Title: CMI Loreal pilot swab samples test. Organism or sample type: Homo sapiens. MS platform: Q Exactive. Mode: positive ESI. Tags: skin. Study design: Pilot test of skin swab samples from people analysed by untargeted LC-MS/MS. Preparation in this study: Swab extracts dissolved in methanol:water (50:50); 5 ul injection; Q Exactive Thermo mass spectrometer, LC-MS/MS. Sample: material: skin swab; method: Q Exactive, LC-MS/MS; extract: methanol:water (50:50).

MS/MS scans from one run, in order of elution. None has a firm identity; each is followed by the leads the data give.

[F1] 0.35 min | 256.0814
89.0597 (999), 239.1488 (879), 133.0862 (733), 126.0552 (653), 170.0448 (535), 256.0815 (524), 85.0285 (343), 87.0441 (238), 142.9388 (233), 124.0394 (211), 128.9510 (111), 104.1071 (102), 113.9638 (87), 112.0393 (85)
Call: Ion formula probably C11H14NO6+.
Candidates for C11H13NO6 [M+H]+, with the chance of each: Diroximel, COC(=O)C=CC(=O)OCCN1C(=O)CCC1=O: 25%; ribosylnicotinic acid, O=C([O-])c1ccc[n+](C2OC(CO)C(O)C2O)c1: 3%; none of these: 72%
Fragment ions: 85.0285: C4H5O2+; 87.0441: C4H7O2+; 89.0597: C4H9O2+; 112.0393: C5H6NO2+; 124.0394: C6H6NO2+; 126.0552: C6H8NO2+; 170.0448: C7H8NO4+ (C4H6O2 lost); 256.0815: C11H14NO6+ (precursor)

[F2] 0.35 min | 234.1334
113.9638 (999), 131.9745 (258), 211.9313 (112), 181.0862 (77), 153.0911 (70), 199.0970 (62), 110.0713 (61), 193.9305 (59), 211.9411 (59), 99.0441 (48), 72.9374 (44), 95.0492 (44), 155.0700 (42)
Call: Ion formula probably C10H20NO5+. This spectrum alone may not be enough to confirm it. Some main peaks are unassigned, so the spectrum may be mixed.

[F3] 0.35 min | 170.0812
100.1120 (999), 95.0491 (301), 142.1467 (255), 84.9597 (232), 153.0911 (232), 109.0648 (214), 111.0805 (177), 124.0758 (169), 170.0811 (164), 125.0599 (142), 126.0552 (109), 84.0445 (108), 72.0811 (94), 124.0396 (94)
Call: The ion is C8H12NO3+. Some main peaks are unassigned, so the spectrum may be mixed.

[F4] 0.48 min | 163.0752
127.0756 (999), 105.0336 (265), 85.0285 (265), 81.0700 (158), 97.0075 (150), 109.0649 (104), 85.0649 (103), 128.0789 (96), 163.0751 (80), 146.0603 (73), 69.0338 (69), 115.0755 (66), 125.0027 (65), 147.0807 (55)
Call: Ion formula probably C10H11O2+.

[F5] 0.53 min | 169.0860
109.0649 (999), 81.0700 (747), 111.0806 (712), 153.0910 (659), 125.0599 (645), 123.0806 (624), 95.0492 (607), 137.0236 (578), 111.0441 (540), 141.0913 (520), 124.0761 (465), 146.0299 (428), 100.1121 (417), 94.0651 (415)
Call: Mass differences fit CO to 141.0913, CH2O2 to 123.0806, C2H4O2 to 109.0649. Low-mass fragments fit 153.0910 C9H13O2+, 141.0913 C8H13O2+, 125.0599 C7H9O2+, 124.0761 C7H10NO+, 123.0806 C8H11O+, 111.0806 C7H11O+, 111.0441 C6H7O2+, 109.0649 C7H9O+, 95.0492 C6H7O+, 94.0651 C6H8N+, 81.0700 C6H9+.

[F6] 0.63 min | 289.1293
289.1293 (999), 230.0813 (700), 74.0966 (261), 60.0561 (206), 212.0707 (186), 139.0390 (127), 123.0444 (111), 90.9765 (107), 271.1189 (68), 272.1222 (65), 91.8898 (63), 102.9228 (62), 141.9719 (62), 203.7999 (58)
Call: Likely formula C14H16N4O3 ([M+H]+, ion C14H17N4O3+).
Candidates for C14H16N4O3 [M+H]+, with the chance of each: Piromidic acid, CCn1cc(C(=O)O)c(=O)c2cnc(N3CCCC3)nc21: 16%; none of these: 84%
Fragment ions: 74.0966: C4H12N+; 123.0444: C7H7O2+; 139.0390: C7H7O3+; 212.0707: C13H10NO2+ (CH7N3O lost); 230.0813: C13H12NO3+ (CH5N3 lost); 271.1189: C14H15N4O2+ (H2O lost); 289.1293: C14H17N4O3+ (precursor)

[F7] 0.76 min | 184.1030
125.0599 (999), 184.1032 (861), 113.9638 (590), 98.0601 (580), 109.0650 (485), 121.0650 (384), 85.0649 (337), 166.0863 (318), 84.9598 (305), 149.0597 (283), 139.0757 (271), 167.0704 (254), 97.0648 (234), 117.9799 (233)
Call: No confident match or formula.

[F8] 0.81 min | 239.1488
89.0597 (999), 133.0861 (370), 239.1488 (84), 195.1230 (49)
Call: Likely pentaethylene glycol, OCCOCCOCCOCCOCCO (C10H22O6, [M+H]+). Class: Organooxygen compounds.
Candidates for C10H22O6 [M+H]+, with the chance of each: pentaethylene glycol, OCCOCCOCCOCCOCCO: 89%; none of these: 11%
Fragment ions: 89.0597: C4H9O2+; 133.0861: C6H13O3+; 195.1230: C8H19O5+ (C2H4O lost); 239.1488: C10H23O6+ (precursor)

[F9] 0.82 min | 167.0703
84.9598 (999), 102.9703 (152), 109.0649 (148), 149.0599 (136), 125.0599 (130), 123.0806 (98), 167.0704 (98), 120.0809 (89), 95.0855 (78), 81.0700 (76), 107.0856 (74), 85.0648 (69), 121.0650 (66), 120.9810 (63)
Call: Likely formula C9H10O3 ([M+H]+, ion C9H11O3+). Some main peaks are unassigned, so the spectrum may be mixed.

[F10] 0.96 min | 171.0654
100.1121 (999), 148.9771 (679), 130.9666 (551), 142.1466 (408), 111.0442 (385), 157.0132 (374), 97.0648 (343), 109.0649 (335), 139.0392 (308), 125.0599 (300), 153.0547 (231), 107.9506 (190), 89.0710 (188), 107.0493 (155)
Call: Likely formula C8H10O4 ([M+H]+, ion C8H11O4+). Some main peaks are unassigned, so the spectrum may be mixed.

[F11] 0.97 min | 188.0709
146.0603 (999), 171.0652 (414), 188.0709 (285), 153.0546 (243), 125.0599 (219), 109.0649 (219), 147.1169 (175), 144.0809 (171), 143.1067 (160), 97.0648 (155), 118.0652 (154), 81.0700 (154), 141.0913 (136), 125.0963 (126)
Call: Ion formula probably C11H10NO2+.

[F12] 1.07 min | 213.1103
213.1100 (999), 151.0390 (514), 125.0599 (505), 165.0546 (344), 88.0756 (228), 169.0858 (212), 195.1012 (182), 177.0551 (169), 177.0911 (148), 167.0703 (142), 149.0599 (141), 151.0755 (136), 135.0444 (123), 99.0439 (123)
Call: Ion formula probably C9H18NaO4+. This spectrum alone may not be enough to confirm it.

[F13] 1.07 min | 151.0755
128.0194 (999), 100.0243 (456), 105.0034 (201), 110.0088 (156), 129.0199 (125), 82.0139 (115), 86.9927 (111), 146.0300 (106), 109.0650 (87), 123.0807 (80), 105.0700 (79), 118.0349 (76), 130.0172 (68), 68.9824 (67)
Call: The ion is C9H11O2+. Some main peaks are unassigned, so the spectrum may be mixed.

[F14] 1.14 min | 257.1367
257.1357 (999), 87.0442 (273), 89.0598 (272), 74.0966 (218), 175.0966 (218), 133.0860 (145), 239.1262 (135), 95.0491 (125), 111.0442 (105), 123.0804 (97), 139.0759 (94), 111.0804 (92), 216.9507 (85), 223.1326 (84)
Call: Mass differences fit H2O to 239.1262. Low-mass fragments fit 133.0860 C6H13O3+, 123.0804 C8H11O+, 111.0804 C7H11O+, 111.0442 C6H7O2+, 95.0491 C6H7O+, 89.0598 C4H9O2+, 87.0442 C4H7O2+, 74.0966 C4H12N+.

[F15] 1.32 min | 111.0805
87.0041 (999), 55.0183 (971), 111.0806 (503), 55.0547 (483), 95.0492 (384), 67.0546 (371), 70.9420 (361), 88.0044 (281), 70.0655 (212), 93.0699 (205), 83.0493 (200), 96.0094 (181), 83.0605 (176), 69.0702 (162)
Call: Mass differences fit H2O to 93.0699, C2H4 to 83.0493, C2H2O to 69.0702, C4H8 to 55.0183. Low-mass fragments fit 95.0492 C6H7O+, 93.0699 C7H9+, 83.0605 C4H7N2+, 83.0493 C5H7O+, 70.0655 C4H8N+, 69.0702 C5H9+, 67.0546 C5H7+, 55.0547 C4H7+, 55.0183 C3H3O+.

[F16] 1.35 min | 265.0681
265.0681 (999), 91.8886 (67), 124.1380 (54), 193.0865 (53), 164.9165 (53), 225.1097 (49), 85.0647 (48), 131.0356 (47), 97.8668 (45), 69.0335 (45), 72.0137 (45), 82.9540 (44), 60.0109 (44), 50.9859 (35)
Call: The ion is C11H14NaO6+. Another ion of the same compound would help confirm this.

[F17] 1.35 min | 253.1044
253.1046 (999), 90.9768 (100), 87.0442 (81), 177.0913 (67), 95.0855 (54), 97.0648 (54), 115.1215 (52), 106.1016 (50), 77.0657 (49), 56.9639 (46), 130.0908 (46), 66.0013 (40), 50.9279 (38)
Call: Ion formula probably C11H18NaO5+. Another ion of the same compound would help confirm this.

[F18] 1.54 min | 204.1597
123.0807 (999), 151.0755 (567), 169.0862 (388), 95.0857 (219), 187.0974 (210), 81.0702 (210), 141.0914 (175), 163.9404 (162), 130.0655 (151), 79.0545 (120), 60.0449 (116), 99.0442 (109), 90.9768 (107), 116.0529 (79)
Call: Likely formula C10H18O3 ([M+NH4]+, ion C10H22NO3+).
Fragment ions: 79.0545: C6H7+; 81.0702: C6H9+; 95.0857: C7H11+; 99.0442: C5H7O2+; 123.0807: C8H11O+ (C2H11NO2 lost); 141.0914: C8H13O2+ (C2H9NO lost)

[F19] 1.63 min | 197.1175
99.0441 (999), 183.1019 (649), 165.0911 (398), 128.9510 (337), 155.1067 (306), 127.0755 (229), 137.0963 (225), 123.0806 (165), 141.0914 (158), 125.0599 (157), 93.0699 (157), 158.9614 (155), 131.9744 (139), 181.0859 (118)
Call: Ion formula probably C11H17O3+.
Fragment ions: 93.0699: C7H9+; 99.0441: C5H7O2+ (C6H10O lost); 123.0806: C8H11O+ (C3H6O2 lost); 125.0599: C7H9O2+ (C4H8O lost); 127.0755: C7H11O2+ (C4H6O lost); 137.0963: C9H13O+ (C2H4O2 lost); 141.0914: C8H13O2+ (C3H4O lost); 155.1067: C9H15O2+ (C2H2O lost); 165.0911: C10H13O2+ (CH4O lost); 181.0859: C10H13O3+ (CH4 lost); 183.1019: C10H15O3+ (CH2 lost)

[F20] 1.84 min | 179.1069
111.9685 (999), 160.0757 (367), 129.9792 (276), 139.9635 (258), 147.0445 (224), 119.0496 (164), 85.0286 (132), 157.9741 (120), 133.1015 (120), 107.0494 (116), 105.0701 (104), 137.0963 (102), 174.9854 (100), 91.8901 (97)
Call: Ion formula probably C11H15O2+. This scan alone may not settle the call. Some main peaks are unassigned, so the spectrum may be mixed.

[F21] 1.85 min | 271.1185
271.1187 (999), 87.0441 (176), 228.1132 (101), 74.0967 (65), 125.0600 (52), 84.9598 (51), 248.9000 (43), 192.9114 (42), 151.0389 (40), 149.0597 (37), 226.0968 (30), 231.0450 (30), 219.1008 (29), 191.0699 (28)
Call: Mass differences fit HNCO to 228.1132, CH3NO to 226.0968, C6H10O4 to 125.0600. Low-mass fragments fit 125.0600 C7H9O2+, 87.0441 C4H7O2+, 74.0967 C4H12N+. Ranked ion formulas (unconfirmed): C14H15N4O2+ 0.18.

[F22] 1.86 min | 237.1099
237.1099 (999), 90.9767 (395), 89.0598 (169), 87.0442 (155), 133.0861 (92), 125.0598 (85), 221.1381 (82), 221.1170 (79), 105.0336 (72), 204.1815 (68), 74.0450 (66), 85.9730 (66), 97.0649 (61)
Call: Ion formula probably C11H18NaO4+. Another ion of the same compound would help confirm this.

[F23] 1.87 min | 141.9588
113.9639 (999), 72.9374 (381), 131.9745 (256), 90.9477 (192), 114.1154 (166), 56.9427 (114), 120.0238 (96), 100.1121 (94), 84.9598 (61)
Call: Reads as inorganic or metal-containing ion.

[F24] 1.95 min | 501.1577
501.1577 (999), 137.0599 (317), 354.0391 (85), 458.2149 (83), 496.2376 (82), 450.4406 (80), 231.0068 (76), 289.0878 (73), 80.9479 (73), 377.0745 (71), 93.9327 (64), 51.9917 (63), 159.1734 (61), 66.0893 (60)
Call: The ion is C20H30NaO13+. This scan alone may not settle the call.

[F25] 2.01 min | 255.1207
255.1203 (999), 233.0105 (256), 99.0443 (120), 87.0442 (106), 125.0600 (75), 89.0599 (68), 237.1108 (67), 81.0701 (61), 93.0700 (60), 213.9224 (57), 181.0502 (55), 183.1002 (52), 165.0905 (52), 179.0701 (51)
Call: Mass differences fit H2O to 237.1108. Low-mass fragments fit 99.0443 C5H7O2+, 93.0700 C7H9+, 89.0599 C4H9O2+, 87.0442 C4H7O2+, 81.0701 C6H9+.

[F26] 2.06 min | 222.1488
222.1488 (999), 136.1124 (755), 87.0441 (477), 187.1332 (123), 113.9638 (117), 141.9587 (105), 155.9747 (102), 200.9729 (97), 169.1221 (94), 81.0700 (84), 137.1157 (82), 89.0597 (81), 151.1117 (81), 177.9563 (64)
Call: Ion formula probably C13H20NO2+.
Fragment ions: 81.0700: C6H9+; 87.0441: C4H7O2+; 136.1124: C9H14N+ (C4H6O2 lost); 151.1117: C10H15O+ (C3H5NO lost); 169.1221: C10H17O2+ (C3H3N lost); 222.1488: C13H20NO2+ (precursor)

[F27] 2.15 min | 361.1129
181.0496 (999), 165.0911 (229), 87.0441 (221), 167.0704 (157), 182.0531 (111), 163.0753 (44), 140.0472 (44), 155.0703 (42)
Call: Tentatively COc1cc(C(=O)OCC2OC(O)C(O)C(O)C2O)cc(OC)c1O or a related isomer (C15H20O10, [M+H]+).
Candidates for C15H20O10 [M+H]+, with the chance of each: COc1cc(C(=O)OCC2OC(O)C(O)C(O)C2O)cc(OC)c1O: 51%; none of these: 49%
Fragment ions: 87.0441: C4H7O2+; 155.0703: C8H11O3+; 163.0753: C10H11O2+; 165.0911: C10H13O2+; 167.0704: C9H11O3+; 181.0496: C9H9O4+

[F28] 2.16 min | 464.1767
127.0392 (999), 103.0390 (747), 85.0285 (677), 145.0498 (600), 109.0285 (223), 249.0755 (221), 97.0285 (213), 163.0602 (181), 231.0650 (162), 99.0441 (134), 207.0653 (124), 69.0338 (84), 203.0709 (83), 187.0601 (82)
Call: Tentatively COc1cc(OC2OC(COC(=O)CC(C)(O)CC(=O)O)C(O)C(O)C2O)ccc1O or a related isomer (C19H26O12, [M+NH4]+).
Candidates for C19H26O12 [M+NH4]+, with the chance of each: COc1cc(OC2OC(COC(=O)CC(C)(O)CC(=O)O)C(O)C(O)C2O)ccc1O: 28%; none of these: 72%
Fragment ions: 69.0338: C4H5O+; 85.0285: C4H5O2+; 97.0285: C5H5O2+; 99.0441: C5H7O2+; 103.0390: C4H7O3+; 109.0285: C6H5O2+; 127.0392: C6H7O3+; 145.0498: C6H9O4+; 163.0602: C6H11O5+; 187.0601: C8H11O5+; 203.0709: C12H11O3+; 207.0653: C11H11O4+; 231.0650: C13H11O4+; 249.0755: C13H13O5+

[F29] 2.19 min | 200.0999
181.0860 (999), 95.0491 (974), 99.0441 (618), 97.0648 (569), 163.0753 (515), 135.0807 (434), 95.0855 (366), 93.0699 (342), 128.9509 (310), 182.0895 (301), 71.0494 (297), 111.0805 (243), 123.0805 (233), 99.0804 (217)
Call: Likely formula C10H14O4 ([M+H]+, ion C10H15O4+). What was isolated is the M+1 isotope of that ion.
